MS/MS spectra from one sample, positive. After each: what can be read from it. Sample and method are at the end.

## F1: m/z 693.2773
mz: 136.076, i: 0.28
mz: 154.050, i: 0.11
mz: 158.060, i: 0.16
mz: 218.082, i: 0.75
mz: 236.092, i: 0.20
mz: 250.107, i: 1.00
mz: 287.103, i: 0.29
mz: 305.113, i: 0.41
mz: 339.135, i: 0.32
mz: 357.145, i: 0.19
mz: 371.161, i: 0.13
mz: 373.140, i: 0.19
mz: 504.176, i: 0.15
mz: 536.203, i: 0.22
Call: Ion C35H41N4O11+, likely [M+H]+ of C35H40N4O11; structure open. Class: Tetrapyrroles and derivatives. A better scan would help confirm this. Confidence 0.84. RT = 9.2 min.
Assigned peaks: m/z 136.076 C8H10NO+ | m/z 154.050 C7H8NO3+ | m/z 158.060 C10H8NO+ | m/z 218.082 C12H12NO3+ | m/z 236.092 C12H14NO4+ | m/z 250.107 C13H16NO4+ | m/z 287.103 C15H15N2O4+ | m/z 305.113 C15H17N2O5+ | m/z 339.135 C19H19N2O4+ | m/z 357.145 C19H21N2O5+ | m/z 371.161 C20H23N2O5+ | m/z 373.140 C19H21N2O6+ | m/z 504.176 C27H26N3O7+ | m/z 536.203 C28H30N3O8+

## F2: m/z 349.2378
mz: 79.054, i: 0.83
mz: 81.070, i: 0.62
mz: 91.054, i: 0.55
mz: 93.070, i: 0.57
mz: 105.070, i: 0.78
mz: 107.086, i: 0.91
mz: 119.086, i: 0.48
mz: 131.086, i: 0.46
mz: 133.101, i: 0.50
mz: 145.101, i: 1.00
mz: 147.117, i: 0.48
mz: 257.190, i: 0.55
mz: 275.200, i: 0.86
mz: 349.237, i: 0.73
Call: Tentatively the lipid MG 18:4;O (C21H34O5, [M+H-H2O]+). Confidence 0.58. RT = 9.3 min.
Assigned peaks: m/z 79.054 C6H7+ | m/z 81.070 C6H9+ | m/z 91.054 C7H7+ | m/z 93.070 C7H9+ | m/z 105.070 C8H9+ | m/z 107.086 C8H11+ | m/z 119.086 C9H11+ | m/z 131.086 C10H11+ | m/z 133.101 C10H13+ | m/z 145.101 C11H13+ | m/z 147.117 C11H15+ | m/z 257.190 C18H25O+ | m/z 275.200 C18H27O2+ | m/z 349.237 C21H33O4+ (precursor)

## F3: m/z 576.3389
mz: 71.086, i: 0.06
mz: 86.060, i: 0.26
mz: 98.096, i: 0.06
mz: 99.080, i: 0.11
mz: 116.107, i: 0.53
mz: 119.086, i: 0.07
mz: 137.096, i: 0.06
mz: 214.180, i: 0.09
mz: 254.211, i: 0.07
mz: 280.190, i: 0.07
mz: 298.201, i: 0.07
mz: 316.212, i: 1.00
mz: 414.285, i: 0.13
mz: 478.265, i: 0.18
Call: Best ion formula, uncertain: C28H50NO11+. Confidence 0.81. RT = 9.3 min.
Assigned peaks: m/z 71.086 C5H11+ | m/z 86.060 C4H8NO+ | m/z 98.096 C6H12N+ | m/z 99.080 C6H11O+ | m/z 116.107 C6H14NO+ | m/z 119.086 C9H11+ | m/z 137.096 C9H13O+ | m/z 214.180 C12H24NO2+ | m/z 254.211 C15H28NO2+ | m/z 280.190 C16H26NO3+ | m/z 298.201 C16H28NO4+ | m/z 316.212 C16H30NO5+ | m/z 414.285 C22H40NO6+ | m/z 478.265 C22H40NO10+

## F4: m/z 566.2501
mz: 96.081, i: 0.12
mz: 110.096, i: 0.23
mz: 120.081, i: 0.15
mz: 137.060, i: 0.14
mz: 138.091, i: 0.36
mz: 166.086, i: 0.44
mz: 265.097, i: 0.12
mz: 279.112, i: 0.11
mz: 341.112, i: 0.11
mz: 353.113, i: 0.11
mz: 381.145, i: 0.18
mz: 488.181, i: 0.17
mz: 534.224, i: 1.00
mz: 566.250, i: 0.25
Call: Ranked ion formulas (unconfirmed): C30H36N3O8+, score 0.12. Precursor loses CH4O to 534.224. Small ions: 138.091 C8H12NO+, 120.081 C8H10N+, 110.096 C7H12N+, 96.081 C6H10N+. RT = 9.4 min

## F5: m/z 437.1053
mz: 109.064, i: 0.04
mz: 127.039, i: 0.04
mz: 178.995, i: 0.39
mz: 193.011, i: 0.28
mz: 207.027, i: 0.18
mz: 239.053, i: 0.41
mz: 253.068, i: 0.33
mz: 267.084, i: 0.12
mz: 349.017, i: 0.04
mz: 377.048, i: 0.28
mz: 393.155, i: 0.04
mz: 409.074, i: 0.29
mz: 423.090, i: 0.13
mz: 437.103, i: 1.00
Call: Ion C18H22NaO11+, likely [M+Na]+ of C18H22O11; structure open. Confidence 0.78. RT = 9.4 min.
Assigned peaks: m/z 109.064 C7H9O+ | m/z 127.039 C6H7O3+ | m/z 178.995 C6H4NaO5+ | m/z 193.011 C7H6NaO5+ | m/z 207.027 C8H8NaO5+ | m/z 239.053 C9H12NaO6+ | m/z 253.068 C10H14NaO6+ | m/z 267.084 C11H16NaO6+ | m/z 349.017 C13H10NaO10+ | m/z 377.048 C15H14NaO10+ | m/z 409.074 C16H18NaO11+ | m/z 423.090 C17H20NaO11+ | m/z 437.103 C18H22NaO11+ (precursor)

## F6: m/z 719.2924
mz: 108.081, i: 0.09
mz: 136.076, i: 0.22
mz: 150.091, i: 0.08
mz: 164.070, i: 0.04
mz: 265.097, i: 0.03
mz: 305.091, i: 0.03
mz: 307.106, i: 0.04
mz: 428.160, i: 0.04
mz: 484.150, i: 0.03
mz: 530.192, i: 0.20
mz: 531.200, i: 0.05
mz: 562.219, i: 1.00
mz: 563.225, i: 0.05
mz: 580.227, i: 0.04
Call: Small ions: 150.091 C9H12NO+, 136.076 C8H10NO+, 108.081 C7H10N+. Commonly read as 136.076 (tyrosine immonium), though other structures fit. RT = 9.7 min

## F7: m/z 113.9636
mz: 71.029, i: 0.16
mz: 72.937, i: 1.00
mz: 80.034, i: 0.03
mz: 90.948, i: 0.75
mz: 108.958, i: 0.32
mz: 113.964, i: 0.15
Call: Likely iron adduct ion: FeC2H4NO+. Confidence 0.97. RT = 9.8 min

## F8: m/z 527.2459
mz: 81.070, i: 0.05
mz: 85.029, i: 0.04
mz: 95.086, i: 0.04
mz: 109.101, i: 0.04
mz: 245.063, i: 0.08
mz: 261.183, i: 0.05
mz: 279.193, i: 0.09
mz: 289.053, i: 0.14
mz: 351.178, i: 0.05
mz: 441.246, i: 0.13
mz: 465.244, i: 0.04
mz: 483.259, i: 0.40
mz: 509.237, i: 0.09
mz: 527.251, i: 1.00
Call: Ranked ion formulas (unconfirmed): C24H40NaO11+, score 0.86. The first would be C24H40O11 as [M+Na]+. If C24H40NaO11+: assigned ions: 509.237 C24H38NaO10+, 483.259 C23H40NaO9+, 465.244 C23H38NaO8+, 351.178 C17H28NaO6+, 289.053 C9H14NaO9+, 279.193 C15H28NaO3+, 261.183 C15H26NaO2+, 245.063 C8H14NaO7+, 109.101 C8H13+, 95.086 C7H11+, 85.029 C4H5O2+, 81.070 C6H9+. Precursor loses H2O to 509.237, C3H2O3 to 441.246. RT = 9.9 min

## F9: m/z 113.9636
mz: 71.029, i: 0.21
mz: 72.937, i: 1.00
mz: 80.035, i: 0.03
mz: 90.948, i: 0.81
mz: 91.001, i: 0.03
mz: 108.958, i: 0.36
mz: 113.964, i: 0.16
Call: Likely iron adduct ion: FeC2H4NO+. Confidence 0.97. RT = 10.1 min

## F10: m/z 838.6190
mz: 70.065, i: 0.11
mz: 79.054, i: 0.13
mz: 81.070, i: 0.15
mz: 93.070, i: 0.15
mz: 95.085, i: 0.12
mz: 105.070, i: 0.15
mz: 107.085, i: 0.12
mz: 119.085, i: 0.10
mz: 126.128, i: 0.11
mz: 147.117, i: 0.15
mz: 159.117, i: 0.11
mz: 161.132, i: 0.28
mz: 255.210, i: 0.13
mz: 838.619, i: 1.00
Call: Small ions: 161.132 C12H17+, 159.117 C12H15+, 147.117 C11H15+, 126.128 C8H16N+, 119.085 C9H11+, 107.085 C8H11+, 105.070 C8H9+, 95.085 C7H11+, 93.070 C7H9+, 81.070 C6H9+, 79.054 C6H7+, 70.065 C4H8N+. Commonly read as 70.065 (proline immonium), though other structures fit. RT = 10.2 min

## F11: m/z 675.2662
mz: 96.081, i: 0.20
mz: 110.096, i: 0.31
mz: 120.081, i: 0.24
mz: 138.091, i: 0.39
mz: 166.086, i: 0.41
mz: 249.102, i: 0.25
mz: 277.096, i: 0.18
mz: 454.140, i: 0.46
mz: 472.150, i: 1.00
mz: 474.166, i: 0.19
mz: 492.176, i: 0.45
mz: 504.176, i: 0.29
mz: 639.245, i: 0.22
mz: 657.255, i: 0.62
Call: Ion C35H39N4O10+, likely [M+H]+ of C35H38N4O10; structure open. Class: Tetrapyrroles and derivatives. Confidence 0.88. RT = 10.2 min.
Assigned peaks: m/z 96.081 C6H10N+ | m/z 110.096 C7H12N+ | m/z 120.081 C8H10N+ | m/z 138.091 C8H12NO+ | m/z 166.086 C9H12NO2+ | m/z 249.102 C16H13N2O+ | m/z 277.096 C17H13N2O2+ | m/z 454.140 C26H20N3O5+ | m/z 472.150 C26H22N3O6+ | m/z 474.166 C26H24N3O6+ | m/z 492.176 C26H26N3O7+ | m/z 504.176 C27H26N3O7+ | m/z 639.245 C35H35N4O8+ | m/z 657.255 C35H37N4O9+

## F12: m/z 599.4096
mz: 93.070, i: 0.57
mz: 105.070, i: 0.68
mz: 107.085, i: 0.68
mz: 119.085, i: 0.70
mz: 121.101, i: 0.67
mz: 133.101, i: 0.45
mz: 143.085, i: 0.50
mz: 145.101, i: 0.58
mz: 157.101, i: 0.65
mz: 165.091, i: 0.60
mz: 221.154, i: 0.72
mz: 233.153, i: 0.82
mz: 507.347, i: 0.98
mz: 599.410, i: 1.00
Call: Best ion formula, uncertain: C40H55O4+. Confidence 0.79. RT = 10.3 min.
Assigned peaks: m/z 93.070 C7H9+ | m/z 105.070 C8H9+ | m/z 107.085 C8H11+ | m/z 119.085 C9H11+ | m/z 121.101 C9H13+ | m/z 133.101 C10H13+ | m/z 143.085 C11H11+ | m/z 145.101 C11H13+ | m/z 157.101 C12H13+ | m/z 165.091 C10H13O2+ | m/z 221.154 C14H21O2+ | m/z 233.153 C15H21O2+ | m/z 507.347 C33H47O4+ | m/z 599.410 C40H55O4+ (precursor)

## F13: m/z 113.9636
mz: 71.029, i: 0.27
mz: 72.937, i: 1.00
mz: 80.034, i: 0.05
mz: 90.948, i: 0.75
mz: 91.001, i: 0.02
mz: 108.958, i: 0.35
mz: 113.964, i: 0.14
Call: Likely iron adduct ion: FeC2H4NO+. Confidence 0.97. RT = 10.3 min

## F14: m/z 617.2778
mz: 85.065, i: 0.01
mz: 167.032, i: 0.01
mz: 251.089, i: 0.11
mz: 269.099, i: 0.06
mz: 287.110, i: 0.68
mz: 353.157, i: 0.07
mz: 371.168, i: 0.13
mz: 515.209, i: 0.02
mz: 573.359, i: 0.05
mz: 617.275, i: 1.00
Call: [M+Na]+ of C27H46O14; a weak lead is CC(C)CC(=O)OC1C(CO)OC(OC2(CO)OC(CO)C(O)C2O)C(OC(=O)CC(C)C)C1OC(=O)CC(C)C or something close to it. Class: Saccharolipids. Confidence 0.50. RT = 10.5 min.
Assigned peaks: m/z 251.089 C11H16NaO5+ | m/z 269.099 C11H18NaO6+ | m/z 287.110 C11H20NaO7+ | m/z 353.157 C16H26NaO7+ | m/z 371.168 C16H28NaO8+ | m/z 617.275 C27H46NaO14+ (precursor)

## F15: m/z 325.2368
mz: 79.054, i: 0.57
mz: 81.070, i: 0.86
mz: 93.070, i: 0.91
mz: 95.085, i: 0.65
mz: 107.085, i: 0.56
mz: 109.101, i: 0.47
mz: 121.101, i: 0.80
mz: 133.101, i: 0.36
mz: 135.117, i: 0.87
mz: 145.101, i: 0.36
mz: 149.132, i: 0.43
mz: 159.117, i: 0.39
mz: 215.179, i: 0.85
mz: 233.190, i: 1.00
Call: Probably MG 16:3, C19H32O4, as [M+H]+. Confidence 0.88. RT = 10.5 min.
Assigned peaks: m/z 79.054 C6H7+ | m/z 81.070 C6H9+ | m/z 93.070 C7H9+ | m/z 95.085 C7H11+ | m/z 107.085 C8H11+ | m/z 109.101 C8H13+ | m/z 121.101 C9H13+ | m/z 133.101 C10H13+ | m/z 135.117 C10H15+ | m/z 145.101 C11H13+ | m/z 149.132 C11H17+ | m/z 159.117 C12H15+ | m/z 215.179 C16H23+ | m/z 233.190 C16H25O+

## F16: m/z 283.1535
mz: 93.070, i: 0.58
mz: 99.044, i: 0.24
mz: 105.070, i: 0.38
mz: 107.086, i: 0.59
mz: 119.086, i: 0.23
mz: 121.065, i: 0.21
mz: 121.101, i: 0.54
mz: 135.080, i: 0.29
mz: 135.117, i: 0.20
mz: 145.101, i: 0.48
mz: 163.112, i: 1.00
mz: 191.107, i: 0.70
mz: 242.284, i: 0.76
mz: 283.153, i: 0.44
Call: Ion C15H23O5+, likely [M+H]+ of C15H22O5; structure open. Confidence 0.74. RT = 10.6 min.
Assigned peaks: m/z 93.070 C7H9+ | m/z 99.044 C5H7O2+ | m/z 105.070 C8H9+ | m/z 107.086 C8H11+ | m/z 119.086 C9H11+ | m/z 121.065 C8H9O+ | m/z 121.101 C9H13+ | m/z 135.080 C9H11O+ | m/z 135.117 C10H15+ | m/z 145.101 C11H13+ | m/z 163.112 C11H15O+ | m/z 191.107 C12H15O2+ | m/z 283.153 C15H23O5+ (precursor)

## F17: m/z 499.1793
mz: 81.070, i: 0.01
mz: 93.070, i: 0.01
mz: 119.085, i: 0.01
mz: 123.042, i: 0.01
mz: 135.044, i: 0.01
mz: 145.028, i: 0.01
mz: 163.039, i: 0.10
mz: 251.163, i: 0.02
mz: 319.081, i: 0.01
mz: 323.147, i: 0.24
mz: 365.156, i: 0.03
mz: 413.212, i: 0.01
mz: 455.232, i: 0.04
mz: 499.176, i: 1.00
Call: Precursor loses C6H8O6 to 323.147. Small ions: 93.070 C7H9+, 81.070 C6H9+. RT = 10.6 min

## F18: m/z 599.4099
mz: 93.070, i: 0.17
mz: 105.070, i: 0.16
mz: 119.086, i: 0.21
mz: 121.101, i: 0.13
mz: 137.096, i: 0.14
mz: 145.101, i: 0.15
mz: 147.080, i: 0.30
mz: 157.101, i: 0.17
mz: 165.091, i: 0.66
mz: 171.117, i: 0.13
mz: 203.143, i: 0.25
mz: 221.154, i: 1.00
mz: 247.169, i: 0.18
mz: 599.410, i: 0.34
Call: Best ion formula, uncertain: C40H55O4+. Confidence 0.81. RT = 10.7 min.
Assigned peaks: m/z 93.070 C7H9+ | m/z 105.070 C8H9+ | m/z 119.086 C9H11+ | m/z 121.101 C9H13+ | m/z 137.096 C9H13O+ | m/z 145.101 C11H13+ | m/z 147.080 C10H11O+ | m/z 157.101 C12H13+ | m/z 165.091 C10H13O2+ | m/z 171.117 C13H15+ | m/z 203.143 C14H19O+ | m/z 221.154 C14H21O2+ | m/z 247.169 C16H23O2+ | m/z 599.410 C40H55O4+ (precursor)

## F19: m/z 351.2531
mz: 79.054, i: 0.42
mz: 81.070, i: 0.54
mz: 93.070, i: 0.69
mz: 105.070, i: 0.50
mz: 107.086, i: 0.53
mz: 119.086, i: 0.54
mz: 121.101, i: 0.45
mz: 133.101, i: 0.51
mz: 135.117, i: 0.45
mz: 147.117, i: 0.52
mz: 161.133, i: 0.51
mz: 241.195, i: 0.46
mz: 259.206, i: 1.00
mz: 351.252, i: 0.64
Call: Tentatively the lipid MG 18:4 (C21H34O4, [M+H]+). Confidence 0.69. RT = 10.8 min.
Assigned peaks: m/z 79.054 C6H7+ | m/z 81.070 C6H9+ | m/z 93.070 C7H9+ | m/z 105.070 C8H9+ | m/z 107.086 C8H11+ | m/z 119.086 C9H11+ | m/z 121.101 C9H13+ | m/z 133.101 C10H13+ | m/z 135.117 C10H15+ | m/z 147.117 C11H15+ | m/z 161.133 C12H17+ | m/z 241.195 C18H25+ | m/z 259.206 C18H27O+ | m/z 351.252 C21H35O4+ (precursor)

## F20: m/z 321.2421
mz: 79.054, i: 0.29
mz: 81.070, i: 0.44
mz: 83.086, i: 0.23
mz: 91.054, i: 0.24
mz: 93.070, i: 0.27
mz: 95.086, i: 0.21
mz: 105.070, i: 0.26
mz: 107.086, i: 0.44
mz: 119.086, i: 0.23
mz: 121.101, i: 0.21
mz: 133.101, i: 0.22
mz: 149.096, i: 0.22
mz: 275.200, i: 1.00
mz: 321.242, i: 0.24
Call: Tentatively the lipid FA 18:4;O ethyl ester (C20H32O3, [M+H]+). Confidence 0.69. RT = 10.9 min.
Assigned peaks: m/z 79.054 C6H7+ | m/z 81.070 C6H9+ | m/z 83.086 C6H11+ | m/z 91.054 C7H7+ | m/z 93.070 C7H9+ | m/z 95.086 C7H11+ | m/z 105.070 C8H9+ | m/z 107.086 C8H11+ | m/z 119.086 C9H11+ | m/z 121.101 C9H13+ | m/z 133.101 C10H13+ | m/z 149.096 C10H13O+ | m/z 275.200 C18H27O2+ | m/z 321.242 C20H33O3+ (precursor)

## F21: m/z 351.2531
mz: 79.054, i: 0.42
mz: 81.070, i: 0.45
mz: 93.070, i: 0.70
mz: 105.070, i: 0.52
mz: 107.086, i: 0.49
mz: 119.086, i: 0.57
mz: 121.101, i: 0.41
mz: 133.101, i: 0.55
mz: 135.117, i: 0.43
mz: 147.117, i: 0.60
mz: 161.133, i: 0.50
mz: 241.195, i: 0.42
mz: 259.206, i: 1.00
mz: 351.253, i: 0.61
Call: Probably MG 18:4, C21H34O4, as [M+H]+. Confidence 0.70. RT = 11.0 min.
Assigned peaks: m/z 79.054 C6H7+ | m/z 81.070 C6H9+ | m/z 93.070 C7H9+ | m/z 105.070 C8H9+ | m/z 107.086 C8H11+ | m/z 119.086 C9H11+ | m/z 121.101 C9H13+ | m/z 133.101 C10H13+ | m/z 135.117 C10H15+ | m/z 147.117 C11H15+ | m/z 161.133 C12H17+ | m/z 241.195 C18H25+ | m/z 259.206 C18H27O+ | m/z 351.253 C21H35O4+ (precursor)

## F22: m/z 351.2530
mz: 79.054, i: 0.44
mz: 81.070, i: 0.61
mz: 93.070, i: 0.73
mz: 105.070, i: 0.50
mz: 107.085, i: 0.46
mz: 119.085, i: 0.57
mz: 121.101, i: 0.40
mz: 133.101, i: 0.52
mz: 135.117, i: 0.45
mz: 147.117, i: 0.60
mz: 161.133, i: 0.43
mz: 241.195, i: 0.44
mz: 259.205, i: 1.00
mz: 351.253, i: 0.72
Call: Ion C21H35O4+, likely [M+H]+ of C21H34O4; structure open. Confidence 0.92. RT = 11.1 min.
Assigned peaks: m/z 79.054 C6H7+ | m/z 81.070 C6H9+ | m/z 93.070 C7H9+ | m/z 105.070 C8H9+ | m/z 107.085 C8H11+ | m/z 119.085 C9H11+ | m/z 121.101 C9H13+ | m/z 133.101 C10H13+ | m/z 135.117 C10H15+ | m/z 147.117 C11H15+ | m/z 161.133 C12H17+ | m/z 241.195 C18H25+ | m/z 259.205 C18H27O+ | m/z 351.253 C21H35O4+ (precursor)

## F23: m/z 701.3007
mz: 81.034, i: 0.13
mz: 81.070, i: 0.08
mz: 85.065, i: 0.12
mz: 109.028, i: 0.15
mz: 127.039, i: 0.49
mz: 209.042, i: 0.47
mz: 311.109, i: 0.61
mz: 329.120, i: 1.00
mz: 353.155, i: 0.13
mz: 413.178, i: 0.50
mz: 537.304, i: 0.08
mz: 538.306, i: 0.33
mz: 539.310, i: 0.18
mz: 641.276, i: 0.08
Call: Ion C31H50NaO16+, likely [M+Na]+ of C31H50O16; structure open. Confidence 0.88. RT = 11.2 min.
Assigned peaks: m/z 81.034 C5H5O+ | m/z 81.070 C6H9+ | m/z 85.065 C5H9O+ | m/z 109.028 C6H5O2+ | m/z 127.039 C6H7O3+ | m/z 209.042 C8H10NaO5+ | m/z 311.109 C13H20NaO7+ | m/z 329.120 C13H22NaO8+ | m/z 413.178 C18H30NaO9+ | m/z 641.276 C29H46NaO14+

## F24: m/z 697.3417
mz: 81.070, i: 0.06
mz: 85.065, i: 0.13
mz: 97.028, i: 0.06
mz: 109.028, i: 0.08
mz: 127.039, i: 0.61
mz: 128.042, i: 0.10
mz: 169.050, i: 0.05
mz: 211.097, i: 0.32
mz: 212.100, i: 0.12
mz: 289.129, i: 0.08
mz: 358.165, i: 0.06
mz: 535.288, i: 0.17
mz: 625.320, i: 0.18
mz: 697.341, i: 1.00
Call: Best ion formula, uncertain: C35H53O14+. Confidence 0.57. RT = 11.2 min.
Assigned peaks: m/z 81.070 C6H9+ | m/z 85.065 C5H9O+ | m/z 97.028 C5H5O2+ | m/z 109.028 C6H5O2+ | m/z 127.039 C6H7O3+ | m/z 169.050 C8H9O4+ | m/z 211.097 C11H15O4+ | m/z 289.129 C13H21O7+ | m/z 625.320 C32H49O12+ | m/z 697.341 C35H53O14+ (precursor)

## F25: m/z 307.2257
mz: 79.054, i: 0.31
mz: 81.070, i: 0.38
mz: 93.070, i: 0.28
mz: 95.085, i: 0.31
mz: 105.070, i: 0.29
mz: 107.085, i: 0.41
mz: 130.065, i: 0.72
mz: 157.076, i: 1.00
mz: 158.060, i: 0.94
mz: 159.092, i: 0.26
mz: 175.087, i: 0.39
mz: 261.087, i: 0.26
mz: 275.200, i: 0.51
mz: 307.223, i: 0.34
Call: Ion formula C19H31O3+; adduct and structure open. Confidence 0.96. RT = 11.4 min.
Assigned peaks: m/z 79.054 C6H7+ | m/z 81.070 C6H9+ | m/z 93.070 C7H9+ | m/z 95.085 C7H11+ | m/z 105.070 C8H9+ | m/z 107.085 C8H11+ | m/z 275.200 C18H27O2+

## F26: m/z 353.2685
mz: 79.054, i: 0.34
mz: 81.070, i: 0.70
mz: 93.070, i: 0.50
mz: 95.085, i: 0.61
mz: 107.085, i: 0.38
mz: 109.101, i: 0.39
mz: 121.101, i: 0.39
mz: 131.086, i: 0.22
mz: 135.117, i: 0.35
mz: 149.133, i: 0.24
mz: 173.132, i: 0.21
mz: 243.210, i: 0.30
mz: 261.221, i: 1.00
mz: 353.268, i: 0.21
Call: Tentatively the lipid MG 18:3 (C21H36O4, [M+H]+). Confidence 0.57. RT = 11.4 min.
Assigned peaks: m/z 79.054 C6H7+ | m/z 81.070 C6H9+ | m/z 93.070 C7H9+ | m/z 95.085 C7H11+ | m/z 107.085 C8H11+ | m/z 109.101 C8H13+ | m/z 121.101 C9H13+ | m/z 131.086 C10H11+ | m/z 135.117 C10H15+ | m/z 149.133 C11H17+ | m/z 173.132 C13H17+ | m/z 243.210 C18H27+ | m/z 261.221 C18H29O+ | m/z 353.268 C21H37O4+ (precursor)

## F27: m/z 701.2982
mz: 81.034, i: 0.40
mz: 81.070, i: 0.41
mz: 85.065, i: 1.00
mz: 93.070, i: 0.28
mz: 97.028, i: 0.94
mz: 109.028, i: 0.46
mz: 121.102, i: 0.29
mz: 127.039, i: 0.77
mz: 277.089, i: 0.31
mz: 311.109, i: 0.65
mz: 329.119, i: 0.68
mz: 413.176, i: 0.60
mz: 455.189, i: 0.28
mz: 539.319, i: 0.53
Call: Ion C31H50NaO16+, likely [M+Na]+ of C31H50O16; structure open. A better scan would help confirm this. Confidence 0.77. RT = 11.5 min.
Assigned peaks: m/z 81.034 C5H5O+ | m/z 81.070 C6H9+ | m/z 85.065 C5H9O+ | m/z 93.070 C7H9+ | m/z 97.028 C5H5O2+ | m/z 109.028 C6H5O2+ | m/z 121.102 C9H13+ | m/z 127.039 C6H7O3+ | m/z 277.089 C9H18NaO8+ | m/z 311.109 C13H20NaO7+ | m/z 455.189 C20H32NaO10+

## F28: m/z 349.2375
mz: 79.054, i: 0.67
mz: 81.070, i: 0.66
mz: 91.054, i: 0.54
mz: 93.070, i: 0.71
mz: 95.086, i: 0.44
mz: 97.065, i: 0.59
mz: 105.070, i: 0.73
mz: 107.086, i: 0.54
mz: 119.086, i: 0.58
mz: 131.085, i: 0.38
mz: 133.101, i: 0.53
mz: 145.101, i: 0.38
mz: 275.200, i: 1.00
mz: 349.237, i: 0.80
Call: Tentatively the lipid MG 18:4;O (C21H34O5, [M+H-H2O]+). Confidence 0.58. RT = 11.6 min.
Assigned peaks: m/z 79.054 C6H7+ | m/z 81.070 C6H9+ | m/z 91.054 C7H7+ | m/z 93.070 C7H9+ | m/z 95.086 C7H11+ | m/z 97.065 C6H9O+ | m/z 105.070 C8H9+ | m/z 107.086 C8H11+ | m/z 119.086 C9H11+ | m/z 131.085 C10H11+ | m/z 133.101 C10H13+ | m/z 145.101 C11H13+ | m/z 275.200 C18H27O2+ | m/z 349.237 C21H33O4+ (precursor)

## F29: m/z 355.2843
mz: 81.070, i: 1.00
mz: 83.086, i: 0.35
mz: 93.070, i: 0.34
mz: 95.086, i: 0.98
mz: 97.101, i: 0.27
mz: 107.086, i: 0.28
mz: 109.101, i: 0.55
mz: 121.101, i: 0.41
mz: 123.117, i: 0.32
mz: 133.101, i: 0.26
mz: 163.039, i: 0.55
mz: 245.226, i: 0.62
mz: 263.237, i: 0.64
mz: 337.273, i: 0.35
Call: Ion C21H39O4+, likely [M+H]+ of C21H38O4; structure open. Confidence 0.95. RT = 11.6 min.
Assigned peaks: m/z 81.070 C6H9+ | m/z 83.086 C6H11+ | m/z 93.070 C7H9+ | m/z 95.086 C7H11+ | m/z 97.101 C7H13+ | m/z 107.086 C8H11+ | m/z 109.101 C8H13+ | m/z 121.101 C9H13+ | m/z 123.117 C9H15+ | m/z 133.101 C10H13+ | m/z 245.226 C18H29+ | m/z 263.237 C18H31O+ | m/z 337.273 C21H37O3+

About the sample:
Species: Solanum lycopersicum
Instrument: Q Exactive
Time: 3 days post planting
Material: Seedling
Method: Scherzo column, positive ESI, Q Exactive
Extract: methanol-water (1:1)
Study: Tomato Endophyte Positive Mode
MassIVE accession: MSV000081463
